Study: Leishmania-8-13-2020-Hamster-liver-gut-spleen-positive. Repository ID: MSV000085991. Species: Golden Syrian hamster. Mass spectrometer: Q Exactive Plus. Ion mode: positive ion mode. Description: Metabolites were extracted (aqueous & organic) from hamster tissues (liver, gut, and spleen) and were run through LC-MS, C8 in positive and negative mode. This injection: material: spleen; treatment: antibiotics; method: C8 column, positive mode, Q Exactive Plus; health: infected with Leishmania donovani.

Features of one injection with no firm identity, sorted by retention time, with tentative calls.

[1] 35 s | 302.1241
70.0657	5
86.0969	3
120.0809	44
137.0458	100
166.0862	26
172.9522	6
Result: Fragments with one fitting formula: 120.0809 C8H10N+. Possible markers: 120.0809 (phenylalanine immonium). Ranked ion formulas (unconfirmed): C14H24NO2S2+, score 0.09. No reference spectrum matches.

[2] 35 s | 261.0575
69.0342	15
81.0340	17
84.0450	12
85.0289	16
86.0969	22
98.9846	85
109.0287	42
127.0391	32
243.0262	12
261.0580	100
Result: Fragments with one fitting formula: 85.0289 C4H5O2+, 81.0340 C5H5O+, 69.0342 C4H5O+. No confident formula. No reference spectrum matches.

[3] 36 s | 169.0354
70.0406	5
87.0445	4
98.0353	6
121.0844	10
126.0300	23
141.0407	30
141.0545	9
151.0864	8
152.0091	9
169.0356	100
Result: Tentatively Uric acid, O=c1[nH]c(=O)c2[nH]c(O)nc2[nH]1 (C5H4N4O3, [M+H]+). Class: Imidazopyrimidines. (p = 0.58).
Peaks: 98.0353: C3H4N3O+ (loss of C2HNO2); 126.0300: C4H4N3O2+ (loss of HNCO); 141.0407: C4H5N4O2+ (loss of CO); 169.0356: C5H5N4O3+ precursor
Chance of each structure for C5H4N4O3 [M+H]+: 0.58 Uric acid, O=c1[nH]c(=O)c2[nH]c(O)nc2[nH]1; 0.06 2,4-dihydro-1H-pyrazolo[4,3-d]pyrimidine-3,5,7-trione, O=c1[nH]c(=O)c2[nH][nH]c(=O)c2[nH]1; 0.36 none of these

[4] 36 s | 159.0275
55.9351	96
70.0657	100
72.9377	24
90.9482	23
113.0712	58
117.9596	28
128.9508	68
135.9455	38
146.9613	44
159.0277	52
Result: Reads as inorganic or metal-containing ion. A better scan would help confirm this. (p = 0.78)

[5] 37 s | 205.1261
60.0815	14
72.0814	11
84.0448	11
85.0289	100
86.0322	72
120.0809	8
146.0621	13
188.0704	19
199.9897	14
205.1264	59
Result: Composition C9H18NO4+; not identified further. The selected precursor is its M+1 isotope peak. (p = 0.98)

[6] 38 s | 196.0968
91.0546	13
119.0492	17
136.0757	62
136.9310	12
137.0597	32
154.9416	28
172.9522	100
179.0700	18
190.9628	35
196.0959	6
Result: Composition C10H14NO3+; not identified further. Some main peaks are unassigned, so the spectrum may be mixed.

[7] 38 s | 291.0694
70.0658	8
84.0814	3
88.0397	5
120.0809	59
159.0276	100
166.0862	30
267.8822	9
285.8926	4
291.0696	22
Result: [M+Na]+ of C10H12N4O5, probably Inosine, O=c1nc[nH]c2c1ncn2C1OC(CO)C(O)C1O. Class: Purine nucleosides. (p = 0.81).
Peaks: 70.0658: C4H8N+; 88.0397: C3H6NO2+; 120.0809: C8H10N+; 159.0276: C5H4N4NaO+; 166.0862: C9H12NO2+; 291.0696: C10H12N4NaO5+ precursor
Chance of each structure for C10H12N4O5 [M+Na]+: 0.81 Inosine, O=c1nc[nH]c2c1ncn2C1OC(CO)C(O)C1O; 0.19 none of these

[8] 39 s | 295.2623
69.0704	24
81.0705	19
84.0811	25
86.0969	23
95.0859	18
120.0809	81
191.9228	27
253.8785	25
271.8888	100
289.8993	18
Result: Fragments with one fitting formula: 95.0859 C7H11+, 86.0969 C5H12N+, 84.0811 C5H10N+, 81.0705 C6H9+, 69.0704 C5H9+. Possible markers: 86.0969 (leucine or isoleucine immonium), 84.0811 (lysine or pipecolate immonium). No confident formula. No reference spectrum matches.

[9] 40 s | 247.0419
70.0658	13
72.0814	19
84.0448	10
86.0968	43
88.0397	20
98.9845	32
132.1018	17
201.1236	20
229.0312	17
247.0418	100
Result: No confident formula. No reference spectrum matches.

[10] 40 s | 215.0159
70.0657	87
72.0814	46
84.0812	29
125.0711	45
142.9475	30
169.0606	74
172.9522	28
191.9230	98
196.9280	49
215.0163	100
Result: No confident formula. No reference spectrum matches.

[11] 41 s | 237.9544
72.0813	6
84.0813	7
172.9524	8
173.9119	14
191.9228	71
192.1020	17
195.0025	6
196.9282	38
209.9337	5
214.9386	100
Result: Likely iron adduct ion: FeC6H4N3O4+. (p = 0.65)

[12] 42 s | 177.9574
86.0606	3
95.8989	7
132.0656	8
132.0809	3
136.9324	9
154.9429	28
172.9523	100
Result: Reads as inorganic or metal-containing ion. (p = 0.80)

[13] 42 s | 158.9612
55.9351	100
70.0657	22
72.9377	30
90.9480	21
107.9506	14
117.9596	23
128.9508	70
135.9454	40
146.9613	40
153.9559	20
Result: Reads as inorganic or metal-containing ion. (p = 0.80)

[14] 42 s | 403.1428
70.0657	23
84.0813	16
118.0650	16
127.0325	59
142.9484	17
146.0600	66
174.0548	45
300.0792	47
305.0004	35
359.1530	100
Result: Fragments with one fitting formula: 118.0650 C8H8N+, 84.0813 C5H10N+, 70.0657 C4H8N+. Possible markers: 84.0813 (lysine or pipecolate immonium), 70.0657 (proline immonium). No confident formula. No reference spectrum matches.

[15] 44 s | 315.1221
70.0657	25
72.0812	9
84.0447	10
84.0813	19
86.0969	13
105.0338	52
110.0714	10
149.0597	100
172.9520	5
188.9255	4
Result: Fragments with one fitting formula: 110.0714 C5H8N3+, 86.0969 C5H12N+, 84.0813 C5H10N+, 84.0447 C4H6NO+, 72.0812 C4H10N+, 70.0657 C4H8N+. Possible markers: 84.0813 (lysine or pipecolate immonium), 70.0657 (proline immonium). No confident formula. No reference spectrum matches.
